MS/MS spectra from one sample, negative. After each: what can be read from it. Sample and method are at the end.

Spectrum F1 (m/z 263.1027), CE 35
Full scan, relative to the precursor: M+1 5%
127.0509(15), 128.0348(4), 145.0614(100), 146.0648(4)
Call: [M-H]- of C13H16N2O4, probably Phenylacetylglutamine, NC(=O)CCC(NC(=O)Cc1ccccc1)C(=O)O. Class: Carboxylic acids and derivatives. Estimated probability 0.82. Eluted at 2 s.
Ranked candidates for C13H16N2O4 [M-H]-: Phenylacetylglutamine, NC(=O)CCC(NC(=O)Cc1ccccc1)C(=O)O, p=0.82; other, p=0.18
Peaks: 127.0509 C5H7N2O2-; 145.0614 C5H9N2O3-

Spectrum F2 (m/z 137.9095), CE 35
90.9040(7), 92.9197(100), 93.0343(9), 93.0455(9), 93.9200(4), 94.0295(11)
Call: Unassigned. The spectrum may be mixed. Eluted at 4 s.

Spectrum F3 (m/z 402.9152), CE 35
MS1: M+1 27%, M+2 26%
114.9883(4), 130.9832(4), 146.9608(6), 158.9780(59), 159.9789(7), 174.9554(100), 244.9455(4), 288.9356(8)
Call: Likely inorganic or metal-containing ion. Estimated probability 0.80. Eluted at 39 s.

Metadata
Mass spectrometer: Thermo Orbitrap Exploris 480
Run type: pooled QC
Sample: sample source: Solvent Mixture; chromatography: Reversed phase; ACQUITY UPLC HSS C18 (100 x 2.1mm,1.8um)
Project: Urine Metabolite Profiling in Indian Male Population at High Altitude using Liquid Chromatography – Mass Spectrometry: A Longitudinal Pilot Study
